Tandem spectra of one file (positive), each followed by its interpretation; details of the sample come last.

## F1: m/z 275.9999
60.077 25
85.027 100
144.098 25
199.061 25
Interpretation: Ion formula probably C5H13KNNaO6P+. Another ion of the same compound would help confirm this. RT = 390 s.
Assigned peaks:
85.027 = C4H5O2+

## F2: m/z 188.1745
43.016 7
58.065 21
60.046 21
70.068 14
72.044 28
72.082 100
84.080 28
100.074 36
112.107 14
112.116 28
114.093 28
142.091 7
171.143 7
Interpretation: Tentatively N1-Acetylspermidine, CC(=O)NCCCNCCCCN or a related isomer (C9H21N3O, [M+H]+). Class: Carboximidic acids and derivatives. A better scan would help confirm this. RT = 387 s.
Chance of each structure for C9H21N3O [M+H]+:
N1-Acetylspermidine, CC(=O)NCCCNCCCCN 47%
5-amino-N-(4-aminobutyl)pentanamide, NCCCCNC(=O)CCCCN 4%
not listed 49%
Assigned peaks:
58.065 = C3H8N+
72.044 = C3H6NO+
72.082 = C4H10N+
84.080 = C5H10N+

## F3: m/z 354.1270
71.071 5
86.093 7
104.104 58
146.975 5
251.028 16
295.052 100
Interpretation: Ion formula probably C11H26NNaO8P+. Another ion of the same compound would help confirm this. Much of the strong signal is not assigned to this ion. RT = 387 s

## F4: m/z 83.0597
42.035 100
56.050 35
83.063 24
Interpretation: Composition C4H7N2+; not identified further. May be an in-source fragment. RT = 391 s.
Assigned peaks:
42.035 = C2H4N+ loss of C2H3N
56.050 = C3H6N+ loss of HCN

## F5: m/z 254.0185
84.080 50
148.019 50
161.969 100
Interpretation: Composition C5H14KNO6P+; not identified further. Another ion of the same compound would help confirm this. Much of the strong signal is not assigned to this ion. RT = 386 s

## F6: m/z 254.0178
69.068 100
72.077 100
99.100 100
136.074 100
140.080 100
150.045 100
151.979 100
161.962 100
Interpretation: Composition C5H14KNO6P+; not identified further. Another ion of the same compound would help confirm this. Much of the strong signal is not assigned to this ion. RT = 390 s

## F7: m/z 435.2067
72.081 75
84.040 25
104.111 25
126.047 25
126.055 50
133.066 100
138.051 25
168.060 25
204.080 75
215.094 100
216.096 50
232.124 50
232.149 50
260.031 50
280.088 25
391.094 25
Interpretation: Ion formula probably C17H31N4O9+. A better scan would help confirm this. RT = 389 s.
Chance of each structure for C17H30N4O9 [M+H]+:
CC(=O)NC1C(NC(=O)CC(NC(=O)C(N)C(C)C)C(=O)O)OC(CO)C(O)C1O (in silico) 8%
CC(=O)NC1C(NC(=O)CC(N)C(=O)NC(C(=O)O)C(C)C)OC(CO)C(O)C1O (in silico) 5%
not listed 87%
Assigned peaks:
72.081 = C4H10N+
126.055 = C6H8NO2+
204.080 = C15H10N+

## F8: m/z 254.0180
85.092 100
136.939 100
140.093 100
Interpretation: Composition C5H14KNO6P+; not identified further. Another ion of the same compound would help confirm this. Much of the strong signal is not assigned to this ion. RT = 385 s

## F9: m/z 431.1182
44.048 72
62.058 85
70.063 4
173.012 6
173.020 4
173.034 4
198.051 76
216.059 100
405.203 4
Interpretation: Ion formula probably C10H29N2O12P2+. RT = 386 s.
Assigned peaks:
44.048 = C2H6N+
198.051 = C5H13NO5P+

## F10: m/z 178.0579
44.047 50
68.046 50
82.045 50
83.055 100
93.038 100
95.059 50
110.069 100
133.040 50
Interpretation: Composition C6H9N3NaO2+; not identified further. Another ion of the same compound would help confirm this. Much of the strong signal is not assigned to this ion. RT = 391 s

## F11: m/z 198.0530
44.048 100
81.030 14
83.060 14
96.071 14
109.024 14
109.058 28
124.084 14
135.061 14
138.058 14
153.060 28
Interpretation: Composition C5H13NO5P+; not identified further. Another ion of the same compound would help confirm this. Much of the strong signal is not assigned to this ion. RT = 386 s

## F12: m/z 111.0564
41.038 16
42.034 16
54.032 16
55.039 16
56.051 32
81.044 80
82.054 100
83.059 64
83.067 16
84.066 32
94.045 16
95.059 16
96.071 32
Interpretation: Low-mass fragments fit 56.051 C3H6N+, 42.034 C2H4N+, 41.038 C3H5+. The spectrum may be mixed. RT = 390 s

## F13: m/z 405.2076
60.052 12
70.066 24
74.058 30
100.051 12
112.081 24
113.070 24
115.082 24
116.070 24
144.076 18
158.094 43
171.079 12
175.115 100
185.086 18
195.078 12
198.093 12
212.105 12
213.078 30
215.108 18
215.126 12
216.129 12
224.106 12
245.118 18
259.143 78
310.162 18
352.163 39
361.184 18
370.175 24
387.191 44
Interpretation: Low-mass fragments fit 116.070 C5H10NO2+, 70.066 C4H8N+. Commonly read as 70.066 (proline immonium), though other structures fit. RT = 387 s

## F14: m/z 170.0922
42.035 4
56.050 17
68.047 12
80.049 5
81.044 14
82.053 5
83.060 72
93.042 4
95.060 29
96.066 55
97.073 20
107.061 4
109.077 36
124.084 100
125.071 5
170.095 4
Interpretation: [M+H]+ of C7H11N3O2, probably 1-Methyl-L-histidine, Cn1cnc(CC(N)C(=O)O)c1. RT = 386 s

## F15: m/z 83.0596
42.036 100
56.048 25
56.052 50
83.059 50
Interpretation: Composition C4H7N2+; not identified further. Much of the strong signal is not assigned to this ion. RT = 387 s

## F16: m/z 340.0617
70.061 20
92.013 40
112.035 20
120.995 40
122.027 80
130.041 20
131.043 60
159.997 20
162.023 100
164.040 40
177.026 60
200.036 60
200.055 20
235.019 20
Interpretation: Mass differences fit C6H12O6 to 159.997. RT = 389 s

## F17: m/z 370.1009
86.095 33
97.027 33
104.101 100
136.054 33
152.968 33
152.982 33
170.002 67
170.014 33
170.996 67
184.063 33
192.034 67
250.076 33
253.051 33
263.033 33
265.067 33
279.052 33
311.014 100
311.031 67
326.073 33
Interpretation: Ion formula probably C11H26KNO8P+. Another ion of the same compound would help confirm this. RT = 389 s

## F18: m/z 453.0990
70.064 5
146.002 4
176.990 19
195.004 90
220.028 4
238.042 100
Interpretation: Ion formula probably C10H28N2NaO12P2+. RT = 386 s.
Assigned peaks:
70.064 = C4H8N+

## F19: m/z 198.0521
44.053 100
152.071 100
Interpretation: Composition C5H13NO5P+; not identified further. Another ion of the same compound would help confirm this. Much of the strong signal is not assigned to this ion. RT = 390 s

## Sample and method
Organism or sample type: Homo sapiens
Mass spectrometer: ABI Sciex 6600 TripleTOF
Strain: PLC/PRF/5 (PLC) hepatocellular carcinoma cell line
Material: Cultured cells
Genotype: circLARP2 knockout
Sample: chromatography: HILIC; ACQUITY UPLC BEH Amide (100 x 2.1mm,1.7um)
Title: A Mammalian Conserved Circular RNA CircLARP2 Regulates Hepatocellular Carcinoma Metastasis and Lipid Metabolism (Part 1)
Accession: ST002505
